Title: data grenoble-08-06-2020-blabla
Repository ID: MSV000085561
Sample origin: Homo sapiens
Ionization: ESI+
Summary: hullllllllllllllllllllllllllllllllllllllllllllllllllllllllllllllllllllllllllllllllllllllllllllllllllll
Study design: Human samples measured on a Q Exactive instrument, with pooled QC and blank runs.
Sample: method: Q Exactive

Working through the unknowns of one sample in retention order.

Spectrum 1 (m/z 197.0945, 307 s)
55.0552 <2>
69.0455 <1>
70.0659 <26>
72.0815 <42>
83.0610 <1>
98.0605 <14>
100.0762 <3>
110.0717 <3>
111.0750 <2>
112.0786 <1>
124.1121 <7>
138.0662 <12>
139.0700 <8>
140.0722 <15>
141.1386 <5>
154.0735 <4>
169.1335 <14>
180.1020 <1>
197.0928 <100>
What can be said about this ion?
By mass alone: 100.0762 C5H10NO+, 98.0605 C5H8NO+, 72.0815 C4H10N+, 70.0659 C4H8N+. Possible markers: 70.0659 (proline immonium). No confident formula. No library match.

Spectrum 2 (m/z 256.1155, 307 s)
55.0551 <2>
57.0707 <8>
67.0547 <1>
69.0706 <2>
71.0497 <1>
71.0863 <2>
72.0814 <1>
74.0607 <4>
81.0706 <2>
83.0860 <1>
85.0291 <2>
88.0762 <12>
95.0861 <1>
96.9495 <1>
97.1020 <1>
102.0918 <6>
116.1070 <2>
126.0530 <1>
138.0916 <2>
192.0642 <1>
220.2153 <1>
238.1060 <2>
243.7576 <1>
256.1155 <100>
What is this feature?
Tentatively Methyl pantothenate, COC(=O)CCNC(=O)C(O)C(C)(C)CO (C10H19NO5, [M+Na]+). Class: Carboxylic acids and derivatives. This ion alone may not settle the call.
Peaks:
  55.0551 C4H7+
  57.0707 C4H9+
  67.0547 C5H7+
  69.0706 C5H9+
  71.0497 C4H7O+
  71.0863 C5H11+
  72.0814 C4H10N+
  74.0607 C3H8NO+
  81.0706 C6H9+
  83.0860 C6H11+
  85.0291 C4H5O2+
  88.0762 C4H10NO+
  95.0861 C7H11+
  97.1020 C7H13+
  102.0918 C5H12NO+
  116.1070 C6H14NO+
  126.0530 C4H9NNaO2+
  138.0916 C8H12NO+
  238.1060 C10H17NNaO4+ loss of H2O
  256.1155 C10H19NNaO5+ (precursor)

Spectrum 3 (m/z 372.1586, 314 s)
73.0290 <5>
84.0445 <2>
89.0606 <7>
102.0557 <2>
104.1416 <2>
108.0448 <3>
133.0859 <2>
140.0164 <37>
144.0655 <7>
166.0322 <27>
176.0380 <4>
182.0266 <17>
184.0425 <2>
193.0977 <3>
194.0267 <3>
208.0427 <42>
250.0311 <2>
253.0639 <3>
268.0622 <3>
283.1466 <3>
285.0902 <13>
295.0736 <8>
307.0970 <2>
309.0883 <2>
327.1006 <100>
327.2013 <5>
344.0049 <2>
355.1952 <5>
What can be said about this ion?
Tentative composition C16H26N3O5S+.

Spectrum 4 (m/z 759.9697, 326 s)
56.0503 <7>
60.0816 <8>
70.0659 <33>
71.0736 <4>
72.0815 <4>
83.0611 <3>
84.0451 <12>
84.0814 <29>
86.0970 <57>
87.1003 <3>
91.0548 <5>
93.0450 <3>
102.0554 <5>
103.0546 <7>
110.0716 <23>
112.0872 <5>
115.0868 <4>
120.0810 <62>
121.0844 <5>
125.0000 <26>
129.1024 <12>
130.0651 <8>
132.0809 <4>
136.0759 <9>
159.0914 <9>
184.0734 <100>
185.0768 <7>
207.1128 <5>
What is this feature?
By mass alone: 136.0759 C8H10NO+, 130.0651 C9H8N+, 129.1024 C6H13N2O+, 120.0810 C8H10N+, 110.0716 C5H8N3+, 103.0546 C8H7+, 102.0554 C4H8NO2+, 86.0970 C5H12N+, 84.0814 C5H10N+, 84.0451 C4H6NO+, 70.0659 C4H8N+. Possible markers: 120.0810 (phenylalanine immonium), 110.0716 (histidine immonium), 84.0814 (lysine or pipecolate immonium). No confident formula. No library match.

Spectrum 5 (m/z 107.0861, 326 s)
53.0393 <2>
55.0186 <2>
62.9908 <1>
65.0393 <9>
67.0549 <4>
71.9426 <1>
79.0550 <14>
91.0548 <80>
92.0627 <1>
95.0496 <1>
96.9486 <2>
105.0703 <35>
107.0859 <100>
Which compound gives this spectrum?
Losses from the precursor: C2H4 to 79.0550, C3H6 to 65.0393. By mass alone: 105.0703 C8H9+, 91.0548 C7H7+, 79.0550 C6H7+, 65.0393 C5H5+. Possible markers: 91.0548 (benzyl or tropylium). No confident formula. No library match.

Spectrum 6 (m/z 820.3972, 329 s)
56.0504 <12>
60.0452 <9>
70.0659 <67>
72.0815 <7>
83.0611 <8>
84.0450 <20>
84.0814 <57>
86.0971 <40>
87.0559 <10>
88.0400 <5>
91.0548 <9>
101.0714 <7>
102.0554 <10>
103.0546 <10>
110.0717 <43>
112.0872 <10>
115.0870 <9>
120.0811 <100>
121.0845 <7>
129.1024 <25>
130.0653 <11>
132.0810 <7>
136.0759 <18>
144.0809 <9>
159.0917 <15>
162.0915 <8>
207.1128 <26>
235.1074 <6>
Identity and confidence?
By mass alone: 162.0915 C10H12NO+, 144.0809 C10H10N+, 136.0759 C8H10NO+, 132.0810 C9H10N+, 130.0653 C9H8N+, 129.1024 C6H13N2O+, 120.0811 C8H10N+, 115.0870 C5H11N2O+, 112.0872 C5H10N3+, 110.0717 C5H8N3+, 103.0546 C8H7+, 102.0554 C4H8NO2+, 101.0714 C4H9N2O+, 91.0548 C7H7+, 88.0400 C3H6NO2+, 87.0559 C3H7N2O+, 86.0971 C5H12N+, 84.0814 C5H10N+, 84.0450 C4H6NO+, 83.0611 C4H7N2+, 72.0815 C4H10N+, 70.0659 C4H8N+. Possible markers: 136.0759 (tyrosine immonium), 120.0811 (phenylalanine immonium), 110.0717 (histidine immonium). No confident formula. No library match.

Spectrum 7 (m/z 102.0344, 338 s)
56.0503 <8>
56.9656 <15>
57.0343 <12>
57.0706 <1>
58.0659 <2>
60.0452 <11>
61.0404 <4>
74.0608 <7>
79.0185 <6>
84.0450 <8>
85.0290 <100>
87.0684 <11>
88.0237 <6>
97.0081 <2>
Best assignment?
No confident formula. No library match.

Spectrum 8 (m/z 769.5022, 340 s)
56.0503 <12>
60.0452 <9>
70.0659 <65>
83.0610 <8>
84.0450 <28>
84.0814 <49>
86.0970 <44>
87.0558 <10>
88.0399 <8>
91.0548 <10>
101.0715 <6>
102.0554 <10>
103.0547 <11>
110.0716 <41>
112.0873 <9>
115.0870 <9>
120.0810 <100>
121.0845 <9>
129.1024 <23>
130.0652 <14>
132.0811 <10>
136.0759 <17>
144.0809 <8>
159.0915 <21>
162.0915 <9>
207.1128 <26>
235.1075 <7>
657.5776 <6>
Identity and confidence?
By mass alone: 162.0915 C10H12NO+, 144.0809 C10H10N+, 136.0759 C8H10NO+, 132.0811 C9H10N+, 130.0652 C9H8N+, 129.1024 C6H13N2O+, 120.0810 C8H10N+, 115.0870 C5H11N2O+, 112.0873 C5H10N3+, 110.0716 C5H8N3+, 103.0547 C8H7+, 102.0554 C4H8NO2+, 101.0715 C4H9N2O+, 91.0548 C7H7+, 88.0399 C3H6NO2+, 87.0558 C3H7N2O+, 86.0970 C5H12N+, 84.0814 C5H10N+, 84.0450 C4H6NO+, 83.0610 C4H7N2+, 70.0659 C4H8N+. Possible markers: 136.0759 (tyrosine immonium), 120.0810 (phenylalanine immonium), 110.0716 (histidine immonium). No confident formula. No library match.

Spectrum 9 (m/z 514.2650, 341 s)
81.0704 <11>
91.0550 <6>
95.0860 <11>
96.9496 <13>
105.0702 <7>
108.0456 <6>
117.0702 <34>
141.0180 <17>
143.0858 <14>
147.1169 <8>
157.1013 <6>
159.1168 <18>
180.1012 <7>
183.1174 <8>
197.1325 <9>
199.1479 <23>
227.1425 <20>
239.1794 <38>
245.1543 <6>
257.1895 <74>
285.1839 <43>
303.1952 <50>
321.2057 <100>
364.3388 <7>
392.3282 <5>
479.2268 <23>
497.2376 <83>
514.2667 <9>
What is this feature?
Likely formula C25H36O10 ([M+NH4]+, ion C25H40NO10+).

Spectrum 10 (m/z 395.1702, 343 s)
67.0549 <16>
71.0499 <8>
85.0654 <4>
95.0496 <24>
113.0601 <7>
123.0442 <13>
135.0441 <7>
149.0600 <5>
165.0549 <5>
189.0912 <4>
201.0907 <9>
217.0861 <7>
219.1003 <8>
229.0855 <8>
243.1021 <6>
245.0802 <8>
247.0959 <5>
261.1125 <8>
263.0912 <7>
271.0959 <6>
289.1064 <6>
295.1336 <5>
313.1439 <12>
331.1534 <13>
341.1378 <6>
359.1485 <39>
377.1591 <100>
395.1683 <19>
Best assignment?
Likely formula C20H26O8 ([M+H]+, ion C20H27O8+).

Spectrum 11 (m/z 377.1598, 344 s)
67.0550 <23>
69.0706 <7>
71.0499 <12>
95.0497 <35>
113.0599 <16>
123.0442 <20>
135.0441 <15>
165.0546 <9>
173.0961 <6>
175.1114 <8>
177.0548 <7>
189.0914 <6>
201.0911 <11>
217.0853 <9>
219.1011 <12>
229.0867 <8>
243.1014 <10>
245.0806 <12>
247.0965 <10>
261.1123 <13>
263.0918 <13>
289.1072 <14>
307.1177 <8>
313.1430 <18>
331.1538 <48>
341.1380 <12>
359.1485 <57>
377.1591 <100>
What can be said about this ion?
Composition C20H25O7+; not identified further.
Peaks:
  67.0550 C5H7+
  69.0706 C5H9+
  71.0499 C4H7O+
  95.0497 C6H7O+
  113.0599 C6H9O2+
  123.0442 C7H7O2+
  135.0441 C8H7O2+
  165.0546 C9H9O3+
  173.0961 C12H13O+
  177.0548 C10H9O3+
  189.0914 C12H13O2+
  201.0911 C13H13O2+
  229.0867 C14H13O3+
  247.0965 C14H15O4+
  261.1123 C15H17O4+
  263.0918 C14H15O5+
  289.1072 C16H17O5+ loss of C4H8O2
  377.1591 C20H25O7+ (precursor)

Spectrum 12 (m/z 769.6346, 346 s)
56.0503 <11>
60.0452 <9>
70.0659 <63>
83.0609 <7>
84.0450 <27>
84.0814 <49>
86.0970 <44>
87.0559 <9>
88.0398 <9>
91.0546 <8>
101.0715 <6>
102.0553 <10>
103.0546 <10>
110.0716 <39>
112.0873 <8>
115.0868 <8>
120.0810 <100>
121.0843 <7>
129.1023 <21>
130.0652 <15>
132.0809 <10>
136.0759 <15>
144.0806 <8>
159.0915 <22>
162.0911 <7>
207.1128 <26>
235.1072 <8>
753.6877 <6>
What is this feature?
By mass alone: 136.0759 C8H10NO+, 132.0809 C9H10N+, 130.0652 C9H8N+, 129.1023 C6H13N2O+, 120.0810 C8H10N+, 115.0868 C5H11N2O+, 112.0873 C5H10N3+, 110.0716 C5H8N3+, 103.0546 C8H7+, 102.0553 C4H8NO2+, 101.0715 C4H9N2O+, 91.0546 C7H7+, 88.0398 C3H6NO2+, 87.0559 C3H7N2O+, 86.0970 C5H12N+, 84.0814 C5H10N+, 84.0450 C4H6NO+, 83.0609 C4H7N2+, 70.0659 C4H8N+. Possible markers: 136.0759 (tyrosine immonium), 130.0652 (indole methylene), 120.0810 (phenylalanine immonium). No confident formula. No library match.

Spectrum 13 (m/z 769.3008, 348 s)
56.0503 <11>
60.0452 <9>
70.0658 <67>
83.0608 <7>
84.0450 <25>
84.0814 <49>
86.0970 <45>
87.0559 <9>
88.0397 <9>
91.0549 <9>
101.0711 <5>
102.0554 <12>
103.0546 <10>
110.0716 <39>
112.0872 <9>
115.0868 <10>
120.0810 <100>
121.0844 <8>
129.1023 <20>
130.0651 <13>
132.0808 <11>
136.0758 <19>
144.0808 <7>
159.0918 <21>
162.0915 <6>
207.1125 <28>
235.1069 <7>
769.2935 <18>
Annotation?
By mass alone: 162.0915 C10H12NO+, 159.0918 C10H11N2+, 144.0808 C10H10N+, 136.0758 C8H10NO+, 132.0808 C9H10N+, 130.0651 C9H8N+, 129.1023 C6H13N2O+, 120.0810 C8H10N+, 115.0868 C5H11N2O+, 112.0872 C5H10N3+, 110.0716 C5H8N3+, 103.0546 C8H7+, 102.0554 C4H8NO2+, 91.0549 C7H7+, 88.0397 C3H6NO2+, 87.0559 C3H7N2O+, 86.0970 C5H12N+, 84.0814 C5H10N+, 84.0450 C4H6NO+, 83.0608 C4H7N2+, 70.0658 C4H8N+. Possible markers: 159.0918 (tryptophan immonium), 136.0758 (tyrosine immonium), 120.0810 (phenylalanine immonium). No confident formula. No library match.

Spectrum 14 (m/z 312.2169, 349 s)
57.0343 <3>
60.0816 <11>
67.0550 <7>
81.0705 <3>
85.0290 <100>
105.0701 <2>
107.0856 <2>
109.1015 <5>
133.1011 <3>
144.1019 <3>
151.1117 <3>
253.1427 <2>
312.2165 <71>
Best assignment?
Composition C17H30NO4+; not identified further. Class: Fatty Acyls.
Peaks:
  60.0816 C3H10N+
  67.0550 C5H7+
  85.0290 C4H5O2+
  109.1015 C8H13+
  312.2165 C17H30NO4+ (precursor)

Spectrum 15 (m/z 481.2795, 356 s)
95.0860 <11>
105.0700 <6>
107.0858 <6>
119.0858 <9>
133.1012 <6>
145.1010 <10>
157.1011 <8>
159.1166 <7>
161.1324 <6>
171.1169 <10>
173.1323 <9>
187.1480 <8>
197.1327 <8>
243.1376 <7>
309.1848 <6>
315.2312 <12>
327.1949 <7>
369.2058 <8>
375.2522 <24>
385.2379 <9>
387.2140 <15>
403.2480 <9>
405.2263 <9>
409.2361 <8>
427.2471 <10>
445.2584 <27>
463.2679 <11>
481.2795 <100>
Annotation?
By mass alone: 133.1012 C10H13+, 119.0858 C9H11+, 107.0858 C8H11+, 105.0700 C8H9+, 95.0860 C7H11+. No confident formula. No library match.

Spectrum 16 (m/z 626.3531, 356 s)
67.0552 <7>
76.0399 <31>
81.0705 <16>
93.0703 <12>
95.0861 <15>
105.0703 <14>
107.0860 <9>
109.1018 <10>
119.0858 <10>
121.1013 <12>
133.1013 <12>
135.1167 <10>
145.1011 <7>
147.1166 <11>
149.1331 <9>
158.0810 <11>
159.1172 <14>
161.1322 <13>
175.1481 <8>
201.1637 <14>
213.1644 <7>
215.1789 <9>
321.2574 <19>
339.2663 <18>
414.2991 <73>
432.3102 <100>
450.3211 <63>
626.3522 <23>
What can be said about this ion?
[M+H]+ of C32H51NO11; a weak lead is Glycochenodeoxycholic acid 3-glucuronide, CC(CCC(=O)NCC(=O)O)C1CCC2C3C(O)CC4CC(OC5OC(C(=O)O)C(O)C(O)C5O)CCC4(C)C3CCC12C or something close to it. Class: Steroids and steroid derivatives.
Possible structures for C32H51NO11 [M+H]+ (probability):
  Glycochenodeoxycholic acid 3-glucuronide, CC(CCC(=O)NCC(=O)O)C1CCC2C3C(O)CC4CC(OC5OC(C(=O)O)C(O)C(O)C5O)CCC4(C)C3CCC12C, p=0.30
  CC(CCC(=O)NCC(=O)O)C1CCC2C3CCC4CC(OC5OC(C(=O)O)C(O)C(O)C5O)CCC4(C)C3CC(O)C12C (in silico), p=0.04
  not listed, p=0.66
Peaks:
  67.0552 C5H7+
  76.0399 C2H6NO2+
  81.0705 C6H9+
  93.0703 C7H9+
  95.0861 C7H11+
  105.0703 C8H9+
  107.0860 C8H11+
  109.1018 C8H13+
  119.0858 C9H11+
  121.1013 C9H13+
  133.1013 C10H13+
  135.1167 C10H15+
  145.1011 C11H13+
  147.1166 C11H15+
  149.1331 C11H17+
  158.0810 C7H12NO3+
  159.1172 C12H15+
  161.1322 C12H17+
  175.1481 C13H19+
  201.1637 C15H21+
  213.1644 C16H21+
  626.3522 C32H52NO11+ (precursor)

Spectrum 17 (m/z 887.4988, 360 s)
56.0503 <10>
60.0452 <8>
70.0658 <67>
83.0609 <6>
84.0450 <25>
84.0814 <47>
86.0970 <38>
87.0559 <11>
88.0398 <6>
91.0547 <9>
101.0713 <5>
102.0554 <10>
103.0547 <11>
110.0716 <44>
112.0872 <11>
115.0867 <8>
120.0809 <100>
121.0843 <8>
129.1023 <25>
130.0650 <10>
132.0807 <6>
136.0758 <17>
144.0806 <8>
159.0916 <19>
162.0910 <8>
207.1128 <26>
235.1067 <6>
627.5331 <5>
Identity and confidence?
By mass alone: 136.0758 C8H10NO+, 129.1023 C6H13N2O+, 120.0809 C8H10N+, 115.0867 C5H11N2O+, 112.0872 C5H10N3+, 110.0716 C5H8N3+, 103.0547 C8H7+, 102.0554 C4H8NO2+, 101.0713 C4H9N2O+, 91.0547 C7H7+, 88.0398 C3H6NO2+, 87.0559 C3H7N2O+, 86.0970 C5H12N+, 84.0814 C5H10N+, 84.0450 C4H6NO+, 83.0609 C4H7N2+, 70.0658 C4H8N+. Possible markers: 136.0758 (tyrosine immonium), 120.0809 (phenylalanine immonium), 110.0716 (histidine immonium). No confident formula. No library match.

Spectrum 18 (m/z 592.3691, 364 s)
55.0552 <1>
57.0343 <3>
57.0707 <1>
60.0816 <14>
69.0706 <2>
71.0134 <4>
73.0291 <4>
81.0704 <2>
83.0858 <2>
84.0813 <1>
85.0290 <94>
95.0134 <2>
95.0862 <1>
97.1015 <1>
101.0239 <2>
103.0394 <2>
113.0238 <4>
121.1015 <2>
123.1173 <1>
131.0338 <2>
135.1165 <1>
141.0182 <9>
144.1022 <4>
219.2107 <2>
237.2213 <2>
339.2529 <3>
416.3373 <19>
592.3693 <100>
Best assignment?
Likely formula C29H53NO11 ([M+H]+, ion C29H54NO11+). Class: Fatty Acyls.
Possible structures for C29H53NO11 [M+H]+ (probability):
  C[N+](C)(C)CC(CC(=O)[O-])OC(=O)CCCCCCCCCCCCCCCOC1OC(C(=O)O)C(O)C(O)C1O (in silico), p=0.17
  not listed, p=0.83
Peaks:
  60.0816 C3H10N+
  71.0134 C3H3O2+
  85.0290 C4H5O2+
  141.0182 C6H5O4+
  144.1022 C7H14NO2+
  416.3373 C23H46NO5+
  592.3693 C29H54NO11+ (precursor)

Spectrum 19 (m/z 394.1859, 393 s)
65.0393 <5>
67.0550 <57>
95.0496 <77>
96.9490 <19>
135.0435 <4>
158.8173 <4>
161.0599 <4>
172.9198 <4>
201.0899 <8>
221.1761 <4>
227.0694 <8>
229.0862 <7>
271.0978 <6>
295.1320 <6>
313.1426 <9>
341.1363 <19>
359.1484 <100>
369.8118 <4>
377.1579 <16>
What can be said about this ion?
By mass alone: 95.0496 C6H7O+, 67.0550 C5H7+. No confident formula. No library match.
